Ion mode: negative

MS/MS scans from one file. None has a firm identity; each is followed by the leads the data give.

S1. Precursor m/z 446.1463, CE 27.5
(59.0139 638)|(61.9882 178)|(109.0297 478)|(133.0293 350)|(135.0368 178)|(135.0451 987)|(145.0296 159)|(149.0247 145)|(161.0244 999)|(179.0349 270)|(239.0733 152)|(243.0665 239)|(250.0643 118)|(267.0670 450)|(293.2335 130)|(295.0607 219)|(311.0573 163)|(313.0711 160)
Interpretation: Tentative formulas, best first: C22H24NO9-, score 0.77. Under C22H24NO9-: assigned ions: 313.0711 C17H13O6-, 311.0573 C17H11O6-, 295.0607 C17H11O5-, 267.0670 C16H11O4-, 243.0665 C14H11O4-, 179.0349 C9H7O4-, 161.0244 C9H5O3-, 149.0247 C8H5O3-, 145.0296 C9H5O2-, 135.0451 C8H7O2-, 133.0293 C8H5O2-, 109.0297 C6H5O2-, 59.0139 C2H3O2-. Precursor loses C8H13NO5 to 243.0665.

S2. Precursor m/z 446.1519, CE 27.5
(59.0139 52) <C2H3O2->|(71.0139 32)|(72.0092 123) <C2H2NO2->|(74.0248 199) <C2H4NO2->|(89.0246 44) <C3H5O3->|(104.0355 999) <C3H6NO3->|(105.0194 195) <C3H5O4->|(113.0245 20)|(179.0566 27)|(341.1087 98) <C12H21O11- loss of C3H7NO3>
Interpretation: Best ion formula, uncertain: C15H28NO14-.

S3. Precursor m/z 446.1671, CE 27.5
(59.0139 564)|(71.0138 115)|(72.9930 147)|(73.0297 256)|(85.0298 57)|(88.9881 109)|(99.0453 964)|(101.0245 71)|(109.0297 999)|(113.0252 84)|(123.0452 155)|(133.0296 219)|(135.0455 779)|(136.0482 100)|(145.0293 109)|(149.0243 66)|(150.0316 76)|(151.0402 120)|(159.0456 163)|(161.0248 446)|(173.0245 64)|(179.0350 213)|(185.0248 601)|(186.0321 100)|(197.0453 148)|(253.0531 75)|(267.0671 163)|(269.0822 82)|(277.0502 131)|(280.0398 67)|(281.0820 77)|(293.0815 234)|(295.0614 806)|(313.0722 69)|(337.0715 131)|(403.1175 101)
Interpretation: Fragments with one fitting formula: 150.0316 C6H4N3O2-, 149.0243 C8H5O3-, 123.0452 C7H7O2-, 109.0297 C6H5O2-, 101.0245 C4H5O3-, 99.0453 C5H7O2-, 85.0298 C4H5O2-, 73.0297 C3H5O2-, 72.9930 C2HO3-, 71.0138 C3H3O2-, 59.0139 C2H3O2-.

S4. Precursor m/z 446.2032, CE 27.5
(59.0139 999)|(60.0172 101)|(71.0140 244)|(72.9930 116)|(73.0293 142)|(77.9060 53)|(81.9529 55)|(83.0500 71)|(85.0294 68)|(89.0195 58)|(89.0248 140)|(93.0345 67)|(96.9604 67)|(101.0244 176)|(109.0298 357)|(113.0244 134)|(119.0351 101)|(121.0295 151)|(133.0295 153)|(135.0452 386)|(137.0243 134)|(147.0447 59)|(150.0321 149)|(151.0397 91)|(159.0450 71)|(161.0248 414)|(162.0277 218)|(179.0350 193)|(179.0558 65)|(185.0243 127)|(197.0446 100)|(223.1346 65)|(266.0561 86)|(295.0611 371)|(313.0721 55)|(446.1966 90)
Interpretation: Tentative formulas, best first: C20H32NO10-, score 0.89. If right, neutral C20H33NO10, [M-H]-. Under C20H32NO10-: assigned ions: 223.1346 C13H19O3-, 179.0558 C6H11O6-, 179.0350 C9H7O4-, 161.0248 C9H5O3-, 159.0450 C10H7O2-, 151.0397 C8H7O3-, 147.0447 C9H7O2-, 137.0243 C7H5O3-, 135.0452 C8H7O2-, 133.0295 C8H5O2-, 121.0295 C7H5O2-, 119.0351 C4H7O4-, 113.0244 C5H5O3-, 109.0298 C6H5O2-, 101.0244 C4H5O3-, 93.0345 C6H5O-, 89.0248 C3H5O3-, 85.0294 C4H5O2-, 83.0500 C5H7O-, 73.0293 C3H5O2-, 72.9930 C2HO3-, 71.0140 C3H3O2-, 59.0139 C2H3O2-.

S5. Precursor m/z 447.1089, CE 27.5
(72.9931 60) <C2HO3->|(108.0220 34)|(109.0296 999) <C6H5O2->|(110.0330 32)|(121.0299 58) <C7H5O2->|(123.0454 115) <C7H7O2->|(135.0454 143) <C8H7O2->|(145.0297 72) <C9H5O2->|(147.0456 84) <C9H7O2->|(151.0403 90) <C8H7O3->|(157.0297 76)|(159.0453 154) <C10H7O2->|(173.0246 159)|(179.0352 45) <C9H7O4->|(185.0245 766)|(186.0317 153) <C11H6O3-•>|(197.0453 64) <C9H9O5->|(221.0614 39)|(249.0557 87) <C16H9O3- loss of C9H10O5>|(253.0505 53) <C15H9O4- loss of C10H10O4>|(266.0582 40)|(267.0666 120) <C16H11O4- loss of C9H8O4>|(269.0826 51) <C16H13O4- loss of C9H6O4>|(277.0504 114) <C17H9O4- loss of C8H10O4>|(278.0573 51)|(280.0379 57)|(281.0819 63) <C17H13O4- loss of C8H6O4>|(293.0461 49) <C17H9O5- loss of C8H10O3>|(293.0824 177) <C18H13O4- loss of C7H6O4>|(295.0613 793) <C17H11O5- loss of C8H8O3>|(296.0649 67)|(321.0406 37)|(337.0734 37)|(403.1182 126) <C24H19O6- loss of CO2>|(404.1901 88)|(447.1094 130) <C25H19O8- (precursor)>
Interpretation: Best ion formula, uncertain: C25H19O8-.

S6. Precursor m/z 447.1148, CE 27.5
(59.0139 45) <C2H3O2->|(71.0139 58) <C3H3O2->|(73.0296 32)|(85.0297 35)|(89.0245 26)|(99.0089 24)|(101.0245 33)|(108.0219 550) <C6H4O2-•>|(109.0298 197) <C6H5O2->|(151.0401 24)|(152.0117 999) <C7H4O4-•>|(153.0194 52) <C7H5O4->|(161.0456 20)|(163.0404 32)|(447.1146 940) <C18H23O13- (precursor)>
Interpretation: Tentatively O=C(O)c1cc(OC2OC(CO)C(O)C(O)C2OC2OCC(O)(CO)C2O)ccc1O or a related isomer (C18H24O13, [M-H]-).
Possible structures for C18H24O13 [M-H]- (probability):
- 0.64 O=C(O)c1cc(OC2OC(CO)C(O)C(O)C2OC2OCC(O)(CO)C2O)ccc1O
- 0.36 something else

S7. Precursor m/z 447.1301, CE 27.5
(59.0137 83) <C2H3O2->|(69.0346 884) <C4H5O->|(72.9931 59) <C2HO3->|(79.0190 280) <C5H3O->|(81.0345 44) <C5H5O->|(88.9882 41) <C2HO4->|(93.0346 88) <C6H5O->|(97.0296 565) <C5H5O2->|(107.0140 783)|(108.0221 254) <C6H4O2-•>|(109.0298 364) <C6H5O2->|(121.0296 72) <C7H5O2->|(123.0088 78)|(123.0455 40) <C7H7O2->|(125.0246 914) <C6H5O3->|(135.0091 648)|(135.0453 138) <C8H7O2->|(137.0245 139) <C7H5O3->|(151.0038 723)|(152.0118 529) <C7H4O4-•>|(153.0197 85) <C7H5O4->|(161.0243 66) <C9H5O3->|(163.0399 59) <C9H7O3->|(177.0193 141) <C9H5O4->|(179.0349 58) <C9H7O4->|(185.0244 203)|(197.0457 44) <C9H9O5->|(242.0588 999) <C14H10O4-•>|(243.0662 800) <C14H11O4->|(244.0686 47)|(267.0646 41)|(293.0813 63) <C18H13O4- loss of C4H10O6>|(295.0614 219) <C17H11O5- loss of C5H12O5>|(321.0411 61)|(339.0727 50) <C15H15O9- loss of C7H8O>|(447.1281 325) <C22H23O10- (precursor)>
Interpretation: Tentatively CC(=O)OC1C(Oc2ccc(O)cc2C(=O)OCc2ccccc2)OC(CO)C(O)C1O or a related isomer (C22H24O10, [M-H]-). Class: Organooxygen compounds.

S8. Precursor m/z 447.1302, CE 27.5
(57.0346 282) <C3H5O->|(59.0139 280) <C2H3O2->|(69.0347 688) <C4H5O->|(79.0190 393) <C5H3O->|(81.0348 32)|(95.0141 36)|(97.0296 366) <C5H5O2->|(99.0453 253) <C5H7O2->|(101.0245 53) <C4H5O3->|(107.0140 792)|(108.0221 121) <C6H4O2-•>|(109.0297 154) <C6H5O2->|(121.0300 82) <C7H5O2->|(123.0086 55)|(125.0246 565) <C6H5O3->|(133.0296 38)|(135.0088 30)|(135.0454 91) <C8H7O2->|(136.0170 61)|(137.0247 92) <C7H5O3->|(149.0246 36)|(151.0039 654)|(152.0103 41)|(153.0196 168) <C7H5O4->|(161.0249 91) <C9H5O3->|(163.0401 81) <C9H7O3->|(177.0194 133) <C9H5O4->|(197.0610 66) <C13H9O2->|(242.0588 999) <C14H10O4-•>|(243.0661 617) <C14H11O4->|(244.0701 29)|(279.0514 82) <C13H11O7- loss of C9H12O3>|(285.0766 49) <C16H13O5- loss of C6H10O5>|(297.0609 98)|(339.0733 116) <C15H15O9- loss of C7H8O>|(447.1296 111) <C22H23O10- (precursor)>
Interpretation: Tentatively CC(=O)OC1C(Oc2ccc(O)cc2C(=O)OCc2ccccc2)OC(CO)C(O)C1O or a related isomer (C22H24O10, [M-H]-). Class: Organooxygen compounds.

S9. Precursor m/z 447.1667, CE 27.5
(59.0138 720) <C2H3O2->|(71.0140 86) <C3H3O2->|(72.9930 38)|(73.0295 30)|(85.0297 40) <C4H5O2->|(93.0347 111) <C6H5O->|(101.0244 87) <C4H5O3->|(109.0295 105) <C6H5O2->|(113.0245 60) <C5H5O3->|(121.0295 46) <C7H5O2->|(122.0376 128) <C7H6O2-•>|(123.0455 23)|(127.0042 26)|(131.0351 51) <C5H7O4->|(135.0456 96) <C8H7O2->|(136.0166 27)|(137.0248 160) <C7H5O3->|(149.0244 155) <C8H5O3->|(150.0324 918) <C8H6O3-•>|(151.0356 36)|(161.0453 43) <C6H9O5->|(164.0480 38)|(165.0558 999) <C9H9O3->|(166.0590 36)|(179.0353 51) <C9H7O4->|(180.0426 55)|(185.0245 44)|(195.0664 430) <C10H11O4->|(196.0695 25)|(197.0452 51) <C9H9O5->|(281.0676 48) <C13H13O7- loss of C10H14O2>|(295.0616 62)|(315.1816 166)|(321.0402 24)|(399.1437 99)|(447.1659 108) <C23H27O9- (precursor)>
Interpretation: Ion C23H27O9-, likely [M-H]- of C23H28O9; structure open.
Possible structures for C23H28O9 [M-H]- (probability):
- 0.15 COc1cc(C(O)C(CO)Oc2c(OC)cc(C=CCOC(C)=O)cc2OC)ccc1O (in silico)
- 0.85 something else

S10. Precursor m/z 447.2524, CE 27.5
(78.9591 56) <O3P->|(110.9855 44) <CH4O4P->|(167.0119 20)|(185.0223 37)|(279.2333 999) <C18H31O2- loss of C4H9O5P>|(280.2364 80)|(447.2524 58) <C22H40O7P- (precursor)>
Interpretation: Tentatively CCCCCC=CCC=CCCCCCCCC(=O)OCC(O)COP(=O)(O)OC or a related isomer (C22H41O7P, [M-H]-). Class: Glycerophospholipids.
Possible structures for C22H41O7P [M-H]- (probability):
- 0.56 CCCCCC=CCC=CCCCCCCCC(=O)OCC(O)COP(=O)(O)OC
- 0.06 CCCCCC=CCC=CCCCCCCCC(=O)OC(CO)COP(=O)(O)OC (in silico)
- 0.38 something else

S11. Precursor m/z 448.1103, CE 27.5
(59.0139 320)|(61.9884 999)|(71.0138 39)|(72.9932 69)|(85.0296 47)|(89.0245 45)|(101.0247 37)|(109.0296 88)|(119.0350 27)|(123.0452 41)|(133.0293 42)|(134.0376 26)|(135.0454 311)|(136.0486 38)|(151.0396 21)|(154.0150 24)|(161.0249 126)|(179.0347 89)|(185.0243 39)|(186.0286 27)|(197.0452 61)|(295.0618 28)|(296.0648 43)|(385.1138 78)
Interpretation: Tentative formulas, best first: C17H22NO13-, score 0.79. Under C17H22NO13-: assigned ions: 197.0452 C9H9O5-, 179.0347 C9H7O4-, 161.0249 C9H5O3-, 135.0454 C8H7O2-, 133.0293 C8H5O2-, 123.0452 C7H7O2-, 109.0296 C6H5O2-, 89.0245 C3H5O3-, 85.0296 C4H5O2-, 72.9932 C2HO3-, 59.0139 C2H3O2-.

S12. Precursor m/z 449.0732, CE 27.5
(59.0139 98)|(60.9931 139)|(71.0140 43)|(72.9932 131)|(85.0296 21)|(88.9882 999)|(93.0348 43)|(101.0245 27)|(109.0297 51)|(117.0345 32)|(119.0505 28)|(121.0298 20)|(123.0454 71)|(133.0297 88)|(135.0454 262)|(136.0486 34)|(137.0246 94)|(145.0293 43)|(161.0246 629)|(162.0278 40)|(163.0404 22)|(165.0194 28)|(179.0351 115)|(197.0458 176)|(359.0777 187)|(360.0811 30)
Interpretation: Tentative formulas, best first: C20H17O12-, score 0.85. If right, neutral C20H18O12, [M-H]-. Under C20H17O12-: fragment formulas: 359.0777 C18H15O8-, 197.0458 C9H9O5-, 179.0351 C9H7O4-, 161.0246 C9H5O3-, 145.0293 C9H5O2-, 137.0246 C7H5O3-, 135.0454 C8H7O2-, 133.0297 C8H5O2-, 123.0454 C7H7O2-, 109.0297 C6H5O2-, 93.0348 C6H5O-, 88.9882 C2HO4-, 72.9932 C2HO3-, 71.0140 C3H3O2-, 60.9931 CHO3-, 59.0139 C2H3O2-.

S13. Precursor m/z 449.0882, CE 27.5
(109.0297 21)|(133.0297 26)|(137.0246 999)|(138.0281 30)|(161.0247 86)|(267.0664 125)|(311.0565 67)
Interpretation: Tentative formulas, best first: C24H17O9-, score 0.88. If right, neutral C24H18O9, [M-H]-. Under C24H17O9-: main product ions: 311.0565 C17H11O6-, 267.0664 C16H11O4-, 161.0247 C9H5O3-, 137.0246 C7H5O3-.

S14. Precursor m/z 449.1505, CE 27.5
(62.9642 301)|(78.9591 629) <O3P->|(80.9748 334) <H2O3P->|(88.9884 20)|(135.0455 14)|(149.0010 165) <C4H6O4P->|(161.0245 17)|(205.1597 94) <C14H21O->|(242.9829 55) <C5H9O7P2->|(285.1280 21)|(355.1683 185) <C18H28O5P- loss of CH3O3P>|(385.1786 232)|(386.1818 28)|(449.1505 999) <C19H31O8P2- (precursor)>
Interpretation: Ion C19H31O8P2-, likely [M-H]- of C19H32O8P2; structure open.

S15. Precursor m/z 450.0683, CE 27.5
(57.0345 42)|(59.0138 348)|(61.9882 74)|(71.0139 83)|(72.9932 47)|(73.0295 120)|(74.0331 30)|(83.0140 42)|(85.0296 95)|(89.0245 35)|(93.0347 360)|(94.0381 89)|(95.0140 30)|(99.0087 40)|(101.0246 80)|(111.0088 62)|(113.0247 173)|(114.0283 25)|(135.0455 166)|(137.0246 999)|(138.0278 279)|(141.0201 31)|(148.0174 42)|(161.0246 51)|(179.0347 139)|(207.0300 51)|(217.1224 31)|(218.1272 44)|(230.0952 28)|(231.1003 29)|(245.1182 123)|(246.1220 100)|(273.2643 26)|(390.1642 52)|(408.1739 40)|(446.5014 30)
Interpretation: Tentative formulas, best first: C11H22N3O12P2-, score 0.09. Fragments with one fitting formula: 113.0247 C5H5O3-, 111.0088 C5H3O3-, 101.0246 C4H5O3-, 93.0347 C6H5O-, 85.0296 C4H5O2-, 73.0295 C3H5O2-, 71.0139 C3H3O2-, 59.0138 C2H3O2-. Commonly read as 113.0247 (hexuronic acid or hexose fragment), 93.0347 (phenolate), though other structures fit.

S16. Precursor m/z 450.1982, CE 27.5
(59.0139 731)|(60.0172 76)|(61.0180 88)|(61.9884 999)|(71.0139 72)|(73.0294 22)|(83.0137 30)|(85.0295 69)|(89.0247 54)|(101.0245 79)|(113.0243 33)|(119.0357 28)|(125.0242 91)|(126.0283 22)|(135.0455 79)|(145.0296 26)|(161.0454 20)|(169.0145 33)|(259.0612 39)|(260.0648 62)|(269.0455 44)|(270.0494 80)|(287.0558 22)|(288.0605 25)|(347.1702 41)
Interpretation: Fragments with one fitting formula: 125.0242 C6H5O3-, 101.0245 C4H5O3-, 89.0247 C3H5O3-, 85.0295 C4H5O2-, 71.0139 C3H3O2-, 59.0139 C2H3O2-.
